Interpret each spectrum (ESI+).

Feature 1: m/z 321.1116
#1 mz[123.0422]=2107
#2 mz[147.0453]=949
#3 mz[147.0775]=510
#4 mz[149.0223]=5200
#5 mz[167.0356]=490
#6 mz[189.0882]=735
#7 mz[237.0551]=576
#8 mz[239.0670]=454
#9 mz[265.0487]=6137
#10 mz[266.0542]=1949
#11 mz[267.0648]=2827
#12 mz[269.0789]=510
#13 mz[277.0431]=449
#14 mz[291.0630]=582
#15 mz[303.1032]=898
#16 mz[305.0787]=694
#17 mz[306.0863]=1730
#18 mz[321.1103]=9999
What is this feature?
Ion formula probably C20H17O4+. Eluted at 6.7 min.
Fragment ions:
  123.0422 C7H7O2+
  149.0223 C8H5O3+
  189.0882 C12H13O2+
  239.0670 C15H11O3+ (loss of C5H6O)
  265.0487 C16H9O4+ (loss of C4H8)
  267.0648 C16H11O4+ (loss of C4H6)
  269.0789 C16H13O4+ (loss of C4H4)
  291.0630 C18H11O4+ (loss of C2H6)
  305.0787 C19H13O4+ (loss of CH4)
  321.1103 C20H17O4+ precursor

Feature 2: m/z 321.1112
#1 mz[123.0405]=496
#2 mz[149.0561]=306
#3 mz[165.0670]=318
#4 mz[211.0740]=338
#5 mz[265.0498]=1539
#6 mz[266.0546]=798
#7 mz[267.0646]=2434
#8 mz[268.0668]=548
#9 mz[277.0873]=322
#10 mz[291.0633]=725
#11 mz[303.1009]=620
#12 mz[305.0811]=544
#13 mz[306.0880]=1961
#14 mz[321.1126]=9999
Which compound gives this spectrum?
C20H17O4+; most likely C20H16O4 as [M+H]+. No structure assigned. Eluted at 6.8 min.
Candidates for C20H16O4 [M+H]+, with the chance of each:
  CC1(C)C=Cc2cc3c(cc2O1)OCc1c-3oc2cc(O)ccc12 0.08
  6-hydroxy-8,8-dimethyl-2-phenylpyrano[2,3-h]chromen-4-one, CC1(C)C=Cc2c(c(O)cc3c(=O)cc(-c4ccccc4)oc23)O1 0.07
  5-Hydroxy-6'',6''-dimethylpyrano[2'',3'':7,8]flavone, CC1(C)C=Cc2c(cc(O)c3c(=O)cc(-c4ccccc4)oc23)O1 0.04
  none of these 0.81
Fragment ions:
  165.0670 C13H9+
  211.0740 C14H11O2+
  265.0498 C16H9O4+ (loss of C4H8)
  267.0646 C16H11O4+ (loss of C4H6)
  291.0633 C18H11O4+ (loss of C2H6)
  303.1009 C20H15O3+ (loss of H2O)
  305.0811 C19H13O4+ (loss of CH4)
  321.1126 C20H17O4+ precursor

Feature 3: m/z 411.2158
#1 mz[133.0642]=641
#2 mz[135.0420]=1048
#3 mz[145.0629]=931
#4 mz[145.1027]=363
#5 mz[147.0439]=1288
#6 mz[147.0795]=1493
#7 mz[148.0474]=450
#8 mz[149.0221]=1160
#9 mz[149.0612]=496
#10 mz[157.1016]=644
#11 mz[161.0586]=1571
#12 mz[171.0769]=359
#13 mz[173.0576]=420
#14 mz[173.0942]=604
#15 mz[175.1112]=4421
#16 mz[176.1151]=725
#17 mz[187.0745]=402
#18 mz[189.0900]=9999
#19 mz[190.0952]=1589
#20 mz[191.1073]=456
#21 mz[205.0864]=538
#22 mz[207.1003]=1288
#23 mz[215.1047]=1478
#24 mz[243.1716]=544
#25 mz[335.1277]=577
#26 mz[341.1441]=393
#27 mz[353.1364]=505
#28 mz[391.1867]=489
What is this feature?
Ion formula probably C25H31O5+. Eluted at 6.8 min.
Fragment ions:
  133.0642 C9H9O+
  135.0420 C8H7O2+
  145.0629 C10H9O+
  147.0439 C9H7O2+
  147.0795 C10H11O+
  149.0221 C8H5O3+
  161.0586 C10H9O2+
  173.0576 C11H9O2+
  173.0942 C12H13O+
  175.1112 C12H15O+
  187.0745 C12H11O2+
  189.0900 C12H13O2+
  207.1003 C12H15O3+
  215.1047 C14H15O2+
  243.1716 C17H23O+
  353.1364 C21H21O5+ (loss of C4H10)

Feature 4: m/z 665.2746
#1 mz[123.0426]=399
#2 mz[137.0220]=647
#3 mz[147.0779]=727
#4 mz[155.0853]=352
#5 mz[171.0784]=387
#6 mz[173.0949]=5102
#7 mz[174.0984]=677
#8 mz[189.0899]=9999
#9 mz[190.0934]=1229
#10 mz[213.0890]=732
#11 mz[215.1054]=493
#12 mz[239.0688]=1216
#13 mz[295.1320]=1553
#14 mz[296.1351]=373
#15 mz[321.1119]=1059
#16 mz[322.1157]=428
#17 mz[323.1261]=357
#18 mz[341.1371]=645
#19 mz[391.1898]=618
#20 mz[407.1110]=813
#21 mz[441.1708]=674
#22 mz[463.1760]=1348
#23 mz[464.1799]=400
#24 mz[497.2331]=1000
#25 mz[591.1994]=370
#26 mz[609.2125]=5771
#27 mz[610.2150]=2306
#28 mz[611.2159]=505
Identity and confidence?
Candidate ion formulas, none certain: C28H45N2O16+ (100% of fragment height). Losses from the precursor: C4H8 to 609.2125. Eluted at 6.9 min.

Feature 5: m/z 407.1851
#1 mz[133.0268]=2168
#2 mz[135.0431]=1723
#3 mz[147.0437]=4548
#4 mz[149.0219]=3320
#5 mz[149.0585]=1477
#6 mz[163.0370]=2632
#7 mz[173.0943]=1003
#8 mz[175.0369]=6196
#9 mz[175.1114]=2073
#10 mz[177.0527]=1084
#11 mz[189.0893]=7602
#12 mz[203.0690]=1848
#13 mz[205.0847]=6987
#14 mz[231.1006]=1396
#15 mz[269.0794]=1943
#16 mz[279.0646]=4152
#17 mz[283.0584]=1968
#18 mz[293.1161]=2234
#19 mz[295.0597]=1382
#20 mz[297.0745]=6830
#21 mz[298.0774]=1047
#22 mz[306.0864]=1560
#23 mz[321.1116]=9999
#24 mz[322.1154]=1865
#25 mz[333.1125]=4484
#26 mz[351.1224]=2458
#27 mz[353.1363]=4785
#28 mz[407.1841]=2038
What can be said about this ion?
Ion formula probably C25H27O5+. Eluted at 6.9 min.
Candidates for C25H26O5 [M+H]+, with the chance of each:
  Shamixanthone, C=C(C)C1COc2c(C)cc3oc4c(CC=C(C)C)ccc(O)c4c(=O)c3c2C1O 0.15
  C=CC(=C)Cc1cc(C2Oc3cc(O)c(CC=C(C)C)cc3C(=O)C2O)ccc1O 0.06
  none of these 0.79
Fragment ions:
  133.0268 C8H5O2+
  135.0431 C8H7O2+
  147.0437 C9H7O2+
  149.0219 C8H5O3+
  149.0585 C9H9O2+
  163.0370 C9H7O3+
  173.0943 C12H13O+
  175.0369 C10H7O3+
  175.1114 C12H15O+
  177.0527 C10H9O3+
  189.0893 C12H13O2+
  203.0690 C12H11O3+
  205.0847 C12H13O3+
  231.1006 C14H15O3+
  269.0794 C16H13O4+
  279.0646 C17H11O4+
  283.0584 C16H11O5+
  293.1161 C19H17O3+
  295.0597 C17H11O5+
  297.0745 C17H13O5+
  321.1116 C20H17O4+ (loss of C5H10O)
  333.1125 C21H17O4+ (loss of C4H10O)
  351.1224 C21H19O5+ (loss of C4H8)
  353.1363 C21H21O5+ (loss of C4H6)
  407.1841 C25H27O5+ precursor

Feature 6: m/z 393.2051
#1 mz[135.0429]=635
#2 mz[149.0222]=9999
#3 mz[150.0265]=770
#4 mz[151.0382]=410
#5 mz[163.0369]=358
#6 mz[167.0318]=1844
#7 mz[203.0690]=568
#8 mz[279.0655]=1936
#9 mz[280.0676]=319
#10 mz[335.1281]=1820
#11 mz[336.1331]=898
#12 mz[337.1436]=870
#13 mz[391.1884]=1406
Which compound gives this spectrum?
Tentatively Glabrol, CC(C)=CCc1cc(C2CC(=O)c3ccc(O)c(CC=C(C)C)c3O2)ccc1O (C25H28O4, [M+H]+). Eluted at 7.0 min.
Candidates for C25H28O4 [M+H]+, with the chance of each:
  Glabrol, CC(C)=CCc1cc(C2CC(=O)c3ccc(O)c(CC=C(C)C)c3O2)ccc1O 0.66
  none of these 0.34
Fragment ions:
  135.0429 C8H7O2+
  149.0222 C8H5O3+
  151.0382 C8H7O3+
  167.0318 C8H7O4+
  203.0690 C12H11O3+
  335.1281 C21H19O4+ (loss of C4H10)
  337.1436 C21H21O4+ (loss of C4H8)

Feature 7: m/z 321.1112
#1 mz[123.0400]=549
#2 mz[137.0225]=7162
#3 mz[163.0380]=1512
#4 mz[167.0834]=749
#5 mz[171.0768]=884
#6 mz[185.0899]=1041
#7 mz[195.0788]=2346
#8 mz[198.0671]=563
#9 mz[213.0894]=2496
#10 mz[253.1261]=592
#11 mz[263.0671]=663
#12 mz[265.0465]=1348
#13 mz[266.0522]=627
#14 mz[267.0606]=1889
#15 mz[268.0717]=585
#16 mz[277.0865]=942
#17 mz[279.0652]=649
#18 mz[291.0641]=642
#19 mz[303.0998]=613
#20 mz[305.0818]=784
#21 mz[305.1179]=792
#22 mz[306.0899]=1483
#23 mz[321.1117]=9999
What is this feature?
Tentatively Corylin, CC1(C)C=Cc2cc(-c3coc4cc(O)ccc4c3=O)ccc2O1 or a related isomer (C20H16O4, [M+H]+). Eluted at 7.0 min.
Candidates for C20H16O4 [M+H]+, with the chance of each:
  Corylin, CC1(C)C=Cc2cc(-c3coc4cc(O)ccc4c3=O)ccc2O1 0.27
  none of these 0.73
Fragment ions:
  137.0225 C7H5O3+
  163.0380 C9H7O3+
  167.0834 C13H11+
  195.0788 C14H11O+
  213.0894 C14H13O2+
  263.0671 C17H11O3+ (loss of C3H6O)
  265.0465 C16H9O4+ (loss of C4H8)
  267.0606 C16H11O4+ (loss of C4H6)
  279.0652 C17H11O4+ (loss of C3H6)
  291.0641 C18H11O4+ (loss of C2H6)
  303.0998 C20H15O3+ (loss of H2O)
  321.1117 C20H17O4+ precursor

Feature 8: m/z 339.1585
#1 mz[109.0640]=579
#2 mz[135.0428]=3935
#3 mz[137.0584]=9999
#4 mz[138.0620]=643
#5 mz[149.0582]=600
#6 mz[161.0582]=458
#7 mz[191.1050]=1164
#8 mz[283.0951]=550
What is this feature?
C21H23O4+; most likely C21H22O4 as [M+H]+. No structure assigned. Likely class: Isoflavonoids. Eluted at 7.0 min.
Candidates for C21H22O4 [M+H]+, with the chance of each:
  COc1ccc2c(c1)OC1c3cc(CC=C(C)C)c(O)cc3OCC21 (in silico) 0.11
  COc1ccc2c(c1)OCC1c3cc(CC=C(C)C)c(O)cc3OC21 0.10
  Licoagrocarpin, COc1ccc2c(c1)OC1c3ccc(O)c(CC=C(C)C)c3OCC21 0.07
  COc1ccc2c(c1)OC1c3cc4c(cc3OCC21)OC(C)(C)CC4 (in silico) 0.03
  none of these 0.69
Fragment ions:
  109.0640 C7H9O+
  135.0428 C8H7O2+
  137.0584 C8H9O2+
  149.0582 C9H9O2+
  161.0582 C10H9O2+
  191.1050 C12H15O2+
  283.0951 C17H15O4+ (loss of C4H8)

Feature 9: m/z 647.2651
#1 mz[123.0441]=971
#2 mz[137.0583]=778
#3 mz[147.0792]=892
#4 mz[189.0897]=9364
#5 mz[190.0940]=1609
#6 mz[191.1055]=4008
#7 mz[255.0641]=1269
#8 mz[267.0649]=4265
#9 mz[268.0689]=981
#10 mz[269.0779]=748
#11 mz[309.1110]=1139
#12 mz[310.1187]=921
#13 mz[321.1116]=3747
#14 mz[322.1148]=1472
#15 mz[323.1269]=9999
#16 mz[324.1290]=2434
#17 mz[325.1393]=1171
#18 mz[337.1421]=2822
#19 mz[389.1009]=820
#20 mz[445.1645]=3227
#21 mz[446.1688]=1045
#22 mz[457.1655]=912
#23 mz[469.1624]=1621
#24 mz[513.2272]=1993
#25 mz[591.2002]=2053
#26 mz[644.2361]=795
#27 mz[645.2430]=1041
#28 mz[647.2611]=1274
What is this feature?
Losses from the precursor: C4H8 to 591.2002. Fragments with one fitting formula: 123.0441 C7H7O2+. Eluted at 7.1 min.

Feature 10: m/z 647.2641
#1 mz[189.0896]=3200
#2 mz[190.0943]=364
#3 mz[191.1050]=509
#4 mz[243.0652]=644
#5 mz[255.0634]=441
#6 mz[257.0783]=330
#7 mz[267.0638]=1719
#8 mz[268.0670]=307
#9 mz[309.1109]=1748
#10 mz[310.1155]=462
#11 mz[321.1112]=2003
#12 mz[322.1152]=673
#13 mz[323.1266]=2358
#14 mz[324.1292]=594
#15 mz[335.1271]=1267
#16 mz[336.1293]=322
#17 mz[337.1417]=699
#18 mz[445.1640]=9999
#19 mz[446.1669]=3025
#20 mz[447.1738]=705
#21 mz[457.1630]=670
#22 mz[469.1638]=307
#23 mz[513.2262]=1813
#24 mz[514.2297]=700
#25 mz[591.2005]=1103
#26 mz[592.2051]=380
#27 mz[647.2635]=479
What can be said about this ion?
Candidate ion formulas, none certain: C40H39O8+ (97% of fragment height). Losses from the precursor: C4H8 to 591.2005. Eluted at 7.1 min.

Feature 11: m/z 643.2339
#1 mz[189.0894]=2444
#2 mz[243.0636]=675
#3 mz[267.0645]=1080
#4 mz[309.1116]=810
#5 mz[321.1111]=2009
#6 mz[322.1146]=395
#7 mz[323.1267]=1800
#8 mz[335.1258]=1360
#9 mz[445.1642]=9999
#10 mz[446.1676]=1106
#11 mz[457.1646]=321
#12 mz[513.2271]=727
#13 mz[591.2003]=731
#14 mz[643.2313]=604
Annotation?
Candidate ion formulas, none certain: C33H39O13+ (100% of fragment height); C31H40NaO13+ (100% of fragment height). Eluted at 7.1 min.

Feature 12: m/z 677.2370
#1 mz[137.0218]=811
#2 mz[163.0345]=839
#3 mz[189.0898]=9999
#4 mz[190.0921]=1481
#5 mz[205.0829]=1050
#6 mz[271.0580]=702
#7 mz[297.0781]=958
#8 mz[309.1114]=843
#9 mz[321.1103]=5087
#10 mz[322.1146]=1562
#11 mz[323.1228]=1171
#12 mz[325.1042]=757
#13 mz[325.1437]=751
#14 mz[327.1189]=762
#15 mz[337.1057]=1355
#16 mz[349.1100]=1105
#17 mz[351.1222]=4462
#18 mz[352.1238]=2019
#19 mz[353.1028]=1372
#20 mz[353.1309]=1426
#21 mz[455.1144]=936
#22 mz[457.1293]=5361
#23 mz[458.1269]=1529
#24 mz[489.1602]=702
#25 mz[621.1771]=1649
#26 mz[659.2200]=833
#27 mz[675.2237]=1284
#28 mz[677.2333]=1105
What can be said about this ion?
Candidate ion formulas, none certain: C28H41N2O17+ (100% of fragment height). Losses from the precursor: C12H20O10 to 353.1309. Eluted at 7.2 min.

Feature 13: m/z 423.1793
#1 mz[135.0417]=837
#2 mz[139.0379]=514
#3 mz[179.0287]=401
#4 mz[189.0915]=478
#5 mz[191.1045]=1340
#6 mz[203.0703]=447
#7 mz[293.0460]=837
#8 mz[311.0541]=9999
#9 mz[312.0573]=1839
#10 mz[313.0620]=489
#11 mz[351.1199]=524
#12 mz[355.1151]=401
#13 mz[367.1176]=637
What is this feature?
Likely 8-prenylluteone, CC(C)=CCc1c(O)c(CC=C(C)C)c2occ(-c3ccc(O)cc3O)c(=O)c2c1O or a close isomer (C25H26O6, [M+H]+). Likely class: Isoflavonoids. Eluted at 7.2 min.
Candidates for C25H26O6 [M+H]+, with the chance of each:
  8-prenylluteone, CC(C)=CCc1c(O)c(CC=C(C)C)c2occ(-c3ccc(O)cc3O)c(=O)c2c1O 0.25
  CC(C)=CCc1c(O)c(CC=C(C)C)c2occ(-c3ccc(O)c(O)c3)c(=O)c2c1O 0.04
  none of these 0.71
Fragment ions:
  135.0417 C8H7O2+
  139.0379 C7H7O3+
  191.1045 C12H15O2+
  203.0703 C12H11O3+
  311.0541 C17H11O6+
  351.1199 C21H19O5+ (loss of C4H8O)
  355.1151 C20H19O6+ (loss of C5H8)
  367.1176 C21H19O6+ (loss of C4H8)

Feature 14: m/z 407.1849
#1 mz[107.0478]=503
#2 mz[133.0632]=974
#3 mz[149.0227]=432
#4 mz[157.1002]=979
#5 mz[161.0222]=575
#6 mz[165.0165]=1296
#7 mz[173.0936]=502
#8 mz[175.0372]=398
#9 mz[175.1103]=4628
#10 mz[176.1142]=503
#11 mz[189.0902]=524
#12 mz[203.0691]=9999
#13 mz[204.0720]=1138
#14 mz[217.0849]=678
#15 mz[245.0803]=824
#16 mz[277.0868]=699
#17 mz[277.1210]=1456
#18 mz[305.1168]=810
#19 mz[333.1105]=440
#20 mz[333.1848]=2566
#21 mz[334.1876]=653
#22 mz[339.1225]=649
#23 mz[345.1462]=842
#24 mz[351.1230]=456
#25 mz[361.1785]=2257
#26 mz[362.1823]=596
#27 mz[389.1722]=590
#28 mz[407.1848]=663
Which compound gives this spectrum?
C25H27O5+; most likely C25H26O5 as [M+H]+. No structure assigned. Eluted at 7.2 min.
Candidates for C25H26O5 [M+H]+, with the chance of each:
  Kanzonol Z, CC(C)=CCc1cc(C2Oc3c(ccc4c3C=CC(C)(C)O4)C(=O)C2O)ccc1O 0.08
  CC1(C)C=Cc2c(ccc3c2OC(c2ccc4c(c2)CCC(C)(C)O4)C(O)C3=O)O1 (in silico) 0.03
  none of these 0.89
Fragment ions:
  107.0478 C7H7O+
  133.0632 C9H9O+
  149.0227 C8H5O3+
  157.1002 C12H13+
  161.0222 C9H5O3+
  165.0165 C8H5O4+
  173.0936 C12H13O+
  175.1103 C12H15O+
  189.0902 C12H13O2+
  203.0691 C12H11O3+
  217.0849 C13H13O3+
  245.0803 C14H13O4+
  277.1210 C19H17O2+
  305.1168 C20H17O3+
  333.1105 C21H17O4+ (loss of C4H10O)
  333.1848 C23H25O2+ (loss of C2H2O3)
  339.1225 C20H19O5+ (loss of C5H8)
  345.1462 C23H21O3+ (loss of C2H6O2)
  351.1230 C21H19O5+ (loss of C4H8)
  361.1785 C24H25O3+ (loss of CH2O2)
  389.1722 C25H25O4+ (loss of H2O)
  407.1848 C25H27O5+ precursor

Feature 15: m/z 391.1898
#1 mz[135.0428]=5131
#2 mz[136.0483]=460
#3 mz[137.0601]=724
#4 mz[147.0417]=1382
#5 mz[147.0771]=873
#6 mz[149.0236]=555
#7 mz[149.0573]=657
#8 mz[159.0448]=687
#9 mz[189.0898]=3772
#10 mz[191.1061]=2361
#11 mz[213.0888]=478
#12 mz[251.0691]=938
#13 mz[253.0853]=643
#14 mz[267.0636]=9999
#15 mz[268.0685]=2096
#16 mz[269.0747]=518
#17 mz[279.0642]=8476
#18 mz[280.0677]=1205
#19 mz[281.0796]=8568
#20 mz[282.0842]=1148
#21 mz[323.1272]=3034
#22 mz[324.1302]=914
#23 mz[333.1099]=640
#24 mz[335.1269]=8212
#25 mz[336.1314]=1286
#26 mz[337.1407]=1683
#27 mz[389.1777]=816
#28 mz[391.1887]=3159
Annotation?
C25H27O4+; most likely C25H26O4 as [M+H]+. No structure assigned. A better scan would help confirm this. Eluted at 7.2 min.
Fragment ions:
  135.0428 C8H7O2+
  147.0417 C9H7O2+
  149.0236 C8H5O3+
  149.0573 C9H9O2+
  189.0898 C12H13O2+
  191.1061 C12H15O2+
  213.0888 C14H13O2+
  251.0691 C16H11O3+
  253.0853 C16H13O3+
  267.0636 C16H11O4+
  279.0642 C17H11O4+
  281.0796 C17H13O4+
  323.1272 C20H19O4+ (loss of C5H8)
  333.1099 C21H17O4+ (loss of C4H10)
  335.1269 C21H19O4+ (loss of C4H8)
  337.1407 C21H21O4+ (loss of C4H6)
  391.1887 C25H27O4+ precursor

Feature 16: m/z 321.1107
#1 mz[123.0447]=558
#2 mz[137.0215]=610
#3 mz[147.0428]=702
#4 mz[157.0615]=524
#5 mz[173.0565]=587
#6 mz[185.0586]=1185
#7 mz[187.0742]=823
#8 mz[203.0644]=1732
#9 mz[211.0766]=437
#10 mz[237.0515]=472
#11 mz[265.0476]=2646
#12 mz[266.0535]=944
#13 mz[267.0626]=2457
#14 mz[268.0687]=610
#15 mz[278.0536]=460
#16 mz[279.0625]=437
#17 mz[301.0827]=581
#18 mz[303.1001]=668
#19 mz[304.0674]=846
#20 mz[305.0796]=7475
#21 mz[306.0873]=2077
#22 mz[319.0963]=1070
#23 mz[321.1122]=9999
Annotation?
C20H17O4+; most likely C20H16O4 as [M+H]+. No structure assigned. Eluted at 7.2 min.
Candidates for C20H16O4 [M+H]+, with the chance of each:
  Anhydrotuberosin, CC1(C)C=Cc2cc3c4c(oc3cc2O1)-c1ccc(O)cc1OC4 0.14
  CC1(C)C=Cc2c(ccc3c4c(oc23)-c2ccc(O)cc2OC4)O1 (in silico) 0.04
  none of these 0.82
Fragment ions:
  137.0215 C7H5O3+
  147.0428 C9H7O2+
  185.0586 C12H9O2+
  187.0742 C12H11O2+
  237.0515 C15H9O3+ (loss of C5H8O)
  265.0476 C16H9O4+ (loss of C4H8)
  267.0626 C16H11O4+ (loss of C4H6)
  279.0625 C17H11O4+ (loss of C3H6)
  303.1001 C20H15O3+ (loss of H2O)
  305.0796 C19H13O4+ (loss of CH4)
  321.1122 C20H17O4+ precursor

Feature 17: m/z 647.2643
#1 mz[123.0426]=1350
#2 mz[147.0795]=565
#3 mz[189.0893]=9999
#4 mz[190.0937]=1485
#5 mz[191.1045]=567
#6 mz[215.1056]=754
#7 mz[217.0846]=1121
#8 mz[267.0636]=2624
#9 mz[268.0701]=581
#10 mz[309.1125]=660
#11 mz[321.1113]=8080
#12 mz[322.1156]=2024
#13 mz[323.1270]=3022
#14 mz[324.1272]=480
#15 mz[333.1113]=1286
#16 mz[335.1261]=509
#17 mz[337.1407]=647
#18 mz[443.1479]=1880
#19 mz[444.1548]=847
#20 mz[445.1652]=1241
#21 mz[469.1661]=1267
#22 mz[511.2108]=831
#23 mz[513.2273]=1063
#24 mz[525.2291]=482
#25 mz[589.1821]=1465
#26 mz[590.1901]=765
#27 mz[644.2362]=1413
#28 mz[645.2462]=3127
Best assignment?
Candidate ion formulas, none certain: C31H44NaO13+ (100% of fragment height). Eluted at 7.2 min.

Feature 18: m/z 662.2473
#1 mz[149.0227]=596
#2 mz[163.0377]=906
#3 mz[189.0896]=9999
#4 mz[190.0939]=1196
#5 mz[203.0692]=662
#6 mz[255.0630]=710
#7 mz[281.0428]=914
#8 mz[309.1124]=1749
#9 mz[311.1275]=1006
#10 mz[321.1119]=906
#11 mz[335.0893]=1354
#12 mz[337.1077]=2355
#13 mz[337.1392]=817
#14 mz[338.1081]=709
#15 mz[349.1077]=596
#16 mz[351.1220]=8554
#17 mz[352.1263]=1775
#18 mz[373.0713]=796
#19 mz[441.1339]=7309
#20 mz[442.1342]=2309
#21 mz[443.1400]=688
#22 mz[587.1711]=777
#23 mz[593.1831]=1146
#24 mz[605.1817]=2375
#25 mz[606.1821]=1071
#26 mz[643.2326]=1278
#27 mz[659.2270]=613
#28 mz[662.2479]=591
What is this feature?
Candidate ion formulas, none certain: C38H36N3O8+ (96% of fragment height). Eluted at 7.3 min.

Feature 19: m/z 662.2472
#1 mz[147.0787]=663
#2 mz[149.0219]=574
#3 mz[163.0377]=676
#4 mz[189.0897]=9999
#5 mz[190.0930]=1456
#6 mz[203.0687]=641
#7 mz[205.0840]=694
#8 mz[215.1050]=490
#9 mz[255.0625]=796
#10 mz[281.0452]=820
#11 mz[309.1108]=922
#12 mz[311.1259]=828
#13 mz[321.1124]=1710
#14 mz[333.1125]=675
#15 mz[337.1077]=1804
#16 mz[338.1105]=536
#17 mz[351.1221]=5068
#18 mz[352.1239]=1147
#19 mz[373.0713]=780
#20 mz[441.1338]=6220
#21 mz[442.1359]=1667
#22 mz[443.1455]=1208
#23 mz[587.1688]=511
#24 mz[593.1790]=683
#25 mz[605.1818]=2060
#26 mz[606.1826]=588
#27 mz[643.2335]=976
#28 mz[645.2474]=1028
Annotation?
Candidate ion formulas, none certain: C38H36N3O8+ (96% of fragment height). Eluted at 7.3 min.

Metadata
Source given for the study: food metagenome
Mass spectrometer: maXis
This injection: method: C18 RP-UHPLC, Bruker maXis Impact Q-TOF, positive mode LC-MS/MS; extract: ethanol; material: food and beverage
Data set: Global Foodomics dataset 3500
Keywords: food
